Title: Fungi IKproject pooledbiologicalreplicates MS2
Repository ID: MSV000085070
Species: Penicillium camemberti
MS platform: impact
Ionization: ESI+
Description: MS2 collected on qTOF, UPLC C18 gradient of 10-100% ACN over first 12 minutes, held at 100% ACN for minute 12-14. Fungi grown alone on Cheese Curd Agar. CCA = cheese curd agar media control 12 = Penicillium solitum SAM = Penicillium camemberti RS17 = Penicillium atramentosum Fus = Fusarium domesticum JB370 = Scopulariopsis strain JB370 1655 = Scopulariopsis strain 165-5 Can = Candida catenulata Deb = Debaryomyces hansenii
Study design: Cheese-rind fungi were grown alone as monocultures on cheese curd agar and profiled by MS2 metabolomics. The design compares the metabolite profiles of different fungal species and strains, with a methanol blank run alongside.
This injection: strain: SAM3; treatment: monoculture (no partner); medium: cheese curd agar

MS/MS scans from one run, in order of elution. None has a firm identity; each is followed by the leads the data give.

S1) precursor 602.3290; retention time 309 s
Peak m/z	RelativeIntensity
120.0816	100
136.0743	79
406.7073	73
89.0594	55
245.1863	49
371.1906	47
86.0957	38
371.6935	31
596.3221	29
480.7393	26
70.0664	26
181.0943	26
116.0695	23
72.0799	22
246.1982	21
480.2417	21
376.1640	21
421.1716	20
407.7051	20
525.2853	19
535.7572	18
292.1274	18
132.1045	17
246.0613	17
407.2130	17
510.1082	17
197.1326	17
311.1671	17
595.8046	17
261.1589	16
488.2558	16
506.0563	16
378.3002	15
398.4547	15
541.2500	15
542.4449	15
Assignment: Small ions: 120.0816 C8H10N+, 89.0594 C4H9O2+, 86.0957 C5H12N+. Often a marker: 120.0816 (phenylalanine immonium), 89.0594 (polyethylene glycol unit), 86.0957 (leucine or isoleucine immonium); isomers are possible.

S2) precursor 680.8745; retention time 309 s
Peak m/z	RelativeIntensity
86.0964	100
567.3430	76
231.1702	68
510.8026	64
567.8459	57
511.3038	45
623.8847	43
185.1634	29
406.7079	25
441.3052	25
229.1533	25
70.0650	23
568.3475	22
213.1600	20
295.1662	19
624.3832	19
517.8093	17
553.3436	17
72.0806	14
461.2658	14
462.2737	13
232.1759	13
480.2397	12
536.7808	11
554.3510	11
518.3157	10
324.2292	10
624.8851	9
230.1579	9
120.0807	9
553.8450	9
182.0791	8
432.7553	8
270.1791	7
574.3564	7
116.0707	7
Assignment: Small ions: 86.0964 C5H12N+, 72.0806 C4H10N+, 70.0650 C4H8N+. Often a marker: 86.0964 (leucine or isoleucine immonium), 70.0650 (proline immonium); isomers are possible.

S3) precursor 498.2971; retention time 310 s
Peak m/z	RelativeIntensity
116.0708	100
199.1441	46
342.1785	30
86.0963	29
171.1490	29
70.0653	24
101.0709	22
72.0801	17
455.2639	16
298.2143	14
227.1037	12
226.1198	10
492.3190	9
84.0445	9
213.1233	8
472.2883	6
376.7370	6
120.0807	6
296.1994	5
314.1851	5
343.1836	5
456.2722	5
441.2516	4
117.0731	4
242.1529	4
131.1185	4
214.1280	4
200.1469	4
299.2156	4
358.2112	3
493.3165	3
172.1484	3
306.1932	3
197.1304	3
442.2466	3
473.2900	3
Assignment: Small ions: 116.0708 C5H10NO2+, 86.0963 C5H12N+, 70.0653 C4H8N+. Often a marker: 86.0963 (leucine or isoleucine immonium), 70.0653 (proline immonium); isomers are possible.

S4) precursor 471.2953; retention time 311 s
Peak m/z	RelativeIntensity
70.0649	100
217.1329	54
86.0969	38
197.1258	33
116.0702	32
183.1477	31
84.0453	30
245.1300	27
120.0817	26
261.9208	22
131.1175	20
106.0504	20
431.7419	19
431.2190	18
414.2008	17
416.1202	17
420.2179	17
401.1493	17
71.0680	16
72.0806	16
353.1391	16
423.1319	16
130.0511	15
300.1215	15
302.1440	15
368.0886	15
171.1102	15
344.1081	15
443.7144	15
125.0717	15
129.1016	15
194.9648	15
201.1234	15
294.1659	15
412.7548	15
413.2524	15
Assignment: Small ions: 116.0702 C5H10NO2+, 86.0969 C5H12N+, 70.0649 C4H8N+. Often a marker: 86.0969 (leucine or isoleucine immonium), 70.0649 (proline immonium); isomers are possible.

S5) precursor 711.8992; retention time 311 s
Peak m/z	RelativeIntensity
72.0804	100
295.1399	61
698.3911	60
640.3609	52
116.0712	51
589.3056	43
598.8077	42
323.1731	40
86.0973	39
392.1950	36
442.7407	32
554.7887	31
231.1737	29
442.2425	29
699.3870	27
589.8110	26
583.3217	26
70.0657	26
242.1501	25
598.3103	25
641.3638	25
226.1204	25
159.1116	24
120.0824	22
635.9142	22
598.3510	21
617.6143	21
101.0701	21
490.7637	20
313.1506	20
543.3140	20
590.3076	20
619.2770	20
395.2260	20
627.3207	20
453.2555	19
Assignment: Small ions: 116.0712 C5H10NO2+, 86.0973 C5H12N+, 72.0804 C4H10N+. Often a marker: 86.0973 (leucine or isoleucine immonium); isomers are possible.

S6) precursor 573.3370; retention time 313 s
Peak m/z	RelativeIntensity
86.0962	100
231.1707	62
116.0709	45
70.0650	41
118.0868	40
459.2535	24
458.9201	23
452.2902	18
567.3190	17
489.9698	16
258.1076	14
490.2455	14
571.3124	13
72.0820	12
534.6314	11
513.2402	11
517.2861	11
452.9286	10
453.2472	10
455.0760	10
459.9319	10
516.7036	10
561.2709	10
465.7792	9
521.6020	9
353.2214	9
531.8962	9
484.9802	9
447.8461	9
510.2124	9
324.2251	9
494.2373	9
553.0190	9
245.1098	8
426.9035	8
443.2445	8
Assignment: Small ions: 116.0709 C5H10NO2+, 86.0962 C5H12N+, 70.0650 C4H8N+. Often a marker: 86.0962 (leucine or isoleucine immonium), 70.0650 (proline immonium); isomers are possible.

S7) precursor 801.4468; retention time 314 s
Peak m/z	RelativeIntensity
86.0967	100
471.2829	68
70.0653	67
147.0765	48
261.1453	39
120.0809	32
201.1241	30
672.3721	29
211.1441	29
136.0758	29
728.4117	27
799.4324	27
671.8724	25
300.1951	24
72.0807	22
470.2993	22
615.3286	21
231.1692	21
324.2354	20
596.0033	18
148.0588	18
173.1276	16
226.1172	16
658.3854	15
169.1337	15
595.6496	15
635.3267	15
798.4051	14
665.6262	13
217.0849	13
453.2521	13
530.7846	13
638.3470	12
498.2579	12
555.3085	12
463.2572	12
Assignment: Small ions: 147.0765 C5H11N2O3+, 86.0967 C5H12N+, 70.0653 C4H8N+. Often a marker: 86.0967 (leucine or isoleucine immonium), 70.0653 (proline immonium); isomers are possible.

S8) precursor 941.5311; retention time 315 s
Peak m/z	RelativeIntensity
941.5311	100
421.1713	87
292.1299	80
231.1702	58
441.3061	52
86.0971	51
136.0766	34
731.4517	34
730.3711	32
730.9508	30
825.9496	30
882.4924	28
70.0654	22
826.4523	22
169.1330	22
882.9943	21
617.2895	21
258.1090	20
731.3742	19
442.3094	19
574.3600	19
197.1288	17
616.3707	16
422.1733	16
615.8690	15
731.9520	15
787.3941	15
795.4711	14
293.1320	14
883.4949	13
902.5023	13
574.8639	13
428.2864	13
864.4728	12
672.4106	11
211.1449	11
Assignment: Neutral losses: C6H10O4 to 795.4711. Small ions: 136.0766 C8H10NO+, 86.0971 C5H12N+, 70.0654 C4H8N+. Often a marker: 136.0766 (tyrosine immonium), 86.0971 (leucine or isoleucine immonium), 70.0654 (proline immonium); isomers are possible.

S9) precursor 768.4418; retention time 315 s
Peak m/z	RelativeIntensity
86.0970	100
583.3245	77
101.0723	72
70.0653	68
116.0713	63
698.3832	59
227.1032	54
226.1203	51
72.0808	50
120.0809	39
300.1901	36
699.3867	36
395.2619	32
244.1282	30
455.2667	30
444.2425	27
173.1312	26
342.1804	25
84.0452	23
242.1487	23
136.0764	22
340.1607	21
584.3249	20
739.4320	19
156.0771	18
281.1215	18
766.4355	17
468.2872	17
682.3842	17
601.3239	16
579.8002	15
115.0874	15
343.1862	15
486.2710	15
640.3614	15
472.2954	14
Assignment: Small ions: 101.0723 C4H9N2O+, 86.0970 C5H12N+, 70.0653 C4H8N+. Often a marker: 86.0970 (leucine or isoleucine immonium), 70.0653 (proline immonium); isomers are possible.

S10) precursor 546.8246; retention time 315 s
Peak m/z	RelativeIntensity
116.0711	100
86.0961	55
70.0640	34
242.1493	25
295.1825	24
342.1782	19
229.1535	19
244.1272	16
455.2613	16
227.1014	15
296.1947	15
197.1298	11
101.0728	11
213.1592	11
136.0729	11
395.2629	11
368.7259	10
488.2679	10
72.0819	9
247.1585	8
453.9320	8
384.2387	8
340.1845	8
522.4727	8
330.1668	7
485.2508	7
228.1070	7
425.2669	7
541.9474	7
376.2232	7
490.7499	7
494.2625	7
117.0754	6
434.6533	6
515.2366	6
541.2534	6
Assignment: Small ions: 116.0711 C5H10NO2+, 86.0961 C5H12N+, 72.0819 C4H10N+. Often a marker: 86.0961 (leucine or isoleucine immonium); isomers are possible.

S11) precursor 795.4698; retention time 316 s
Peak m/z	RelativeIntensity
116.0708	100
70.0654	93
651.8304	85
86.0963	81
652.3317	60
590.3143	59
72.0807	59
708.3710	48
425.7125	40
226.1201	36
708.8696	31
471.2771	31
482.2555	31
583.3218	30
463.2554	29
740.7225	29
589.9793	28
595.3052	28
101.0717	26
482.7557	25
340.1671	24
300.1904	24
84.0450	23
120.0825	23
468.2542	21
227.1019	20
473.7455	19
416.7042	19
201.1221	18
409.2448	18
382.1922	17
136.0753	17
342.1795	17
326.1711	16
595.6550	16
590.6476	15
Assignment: Small ions: 116.0708 C5H10NO2+, 86.0963 C5H12N+, 70.0654 C4H8N+. Often a marker: 86.0963 (leucine or isoleucine immonium), 70.0654 (proline immonium); isomers are possible.

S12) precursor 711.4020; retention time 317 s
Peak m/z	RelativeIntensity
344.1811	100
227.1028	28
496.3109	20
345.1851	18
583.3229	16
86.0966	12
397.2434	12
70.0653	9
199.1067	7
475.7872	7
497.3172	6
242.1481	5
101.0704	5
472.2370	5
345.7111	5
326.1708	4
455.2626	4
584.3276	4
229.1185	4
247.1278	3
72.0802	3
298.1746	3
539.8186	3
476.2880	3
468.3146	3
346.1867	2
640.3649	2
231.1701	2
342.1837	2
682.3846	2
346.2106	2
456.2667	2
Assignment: Small ions: 86.0966 C5H12N+, 70.0653 C4H8N+.

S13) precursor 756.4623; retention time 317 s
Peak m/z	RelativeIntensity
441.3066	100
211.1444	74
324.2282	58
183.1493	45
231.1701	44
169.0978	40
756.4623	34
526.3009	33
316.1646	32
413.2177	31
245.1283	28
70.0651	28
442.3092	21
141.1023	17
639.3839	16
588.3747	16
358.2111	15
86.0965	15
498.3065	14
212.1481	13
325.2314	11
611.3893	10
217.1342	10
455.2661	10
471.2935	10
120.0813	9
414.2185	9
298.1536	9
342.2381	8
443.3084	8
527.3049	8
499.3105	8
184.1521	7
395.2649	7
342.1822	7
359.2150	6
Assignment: Main product ions: 324.2282 C17H30N3O3+, 211.1444 C11H19N2O2+. Ion C39H62N7O8+, likely [M+H]+ of C39H61N7O8; structure open. Class: Polypeptides. Confidence 0.85.

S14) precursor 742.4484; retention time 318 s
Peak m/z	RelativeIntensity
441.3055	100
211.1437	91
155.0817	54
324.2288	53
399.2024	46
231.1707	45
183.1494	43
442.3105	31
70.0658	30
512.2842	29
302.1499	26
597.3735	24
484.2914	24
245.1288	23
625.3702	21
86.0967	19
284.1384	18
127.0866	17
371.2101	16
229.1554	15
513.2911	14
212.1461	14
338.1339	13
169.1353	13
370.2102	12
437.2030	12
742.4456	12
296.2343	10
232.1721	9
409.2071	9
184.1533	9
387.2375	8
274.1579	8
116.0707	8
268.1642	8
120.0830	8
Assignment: Peaks explained: 324.2288 C17H30N3O3+, 231.1707 C11H23N2O3+, 183.1494 C10H19N2O+, 155.0817 C7H11N2O2+. [M+H]+ of C38H59N7O8; a weak lead is CCC(C)C(NC(=O)C(NC(=O)C1CCCN1C(=O)C(Cc1ccccc1)NC(=O)C1CCCN1C(=O)CN)C(C)CC)C(=O)NC(C(=O)O)C(C)C or something close to it. Class: Polypeptides. Confidence 0.52.
Chance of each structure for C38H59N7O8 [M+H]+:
CCC(C)C(NC(=O)C(NC(=O)C1CCCN1C(=O)C(Cc1ccccc1)NC(=O)C1CCCN1C(=O)CN)C(C)CC)C(=O)NC(C(=O)O)C(C)C (42%)
CCC(C)C(NC(=O)C1CCCN1C(=O)C(Cc1ccccc1)NC(=O)C1CCCN1C(=O)CN)C(=O)NC(CC(C)C)C(=O)NC(C(=O)O)C(C)C (12%)
something else (46%)

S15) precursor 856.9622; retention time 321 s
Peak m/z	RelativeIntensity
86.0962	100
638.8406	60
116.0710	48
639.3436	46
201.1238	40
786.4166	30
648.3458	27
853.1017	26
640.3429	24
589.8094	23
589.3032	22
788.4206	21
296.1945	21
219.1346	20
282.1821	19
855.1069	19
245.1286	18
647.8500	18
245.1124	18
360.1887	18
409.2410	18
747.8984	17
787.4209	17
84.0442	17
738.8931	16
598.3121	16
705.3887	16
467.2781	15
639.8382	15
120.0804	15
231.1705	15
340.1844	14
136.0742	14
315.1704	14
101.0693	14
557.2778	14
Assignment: Small ions: 116.0710 C5H10NO2+, 86.0962 C5H12N+, 84.0442 C4H6NO+. Often a marker: 86.0962 (leucine or isoleucine immonium), 84.0442 (glutamate or glutamine fragment); isomers are possible.

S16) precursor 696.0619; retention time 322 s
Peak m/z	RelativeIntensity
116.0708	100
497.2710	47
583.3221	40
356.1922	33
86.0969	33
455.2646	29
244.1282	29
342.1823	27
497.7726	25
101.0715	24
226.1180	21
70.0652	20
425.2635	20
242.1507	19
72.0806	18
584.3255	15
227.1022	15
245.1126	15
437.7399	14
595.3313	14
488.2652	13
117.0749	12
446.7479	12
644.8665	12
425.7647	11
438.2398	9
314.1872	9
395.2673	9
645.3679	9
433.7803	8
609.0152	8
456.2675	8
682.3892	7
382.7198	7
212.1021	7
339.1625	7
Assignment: Small ions: 116.0708 C5H10NO2+, 101.0715 C4H9N2O+, 86.0969 C5H12N+. Often a marker: 86.0969 (leucine or isoleucine immonium); isomers are possible.
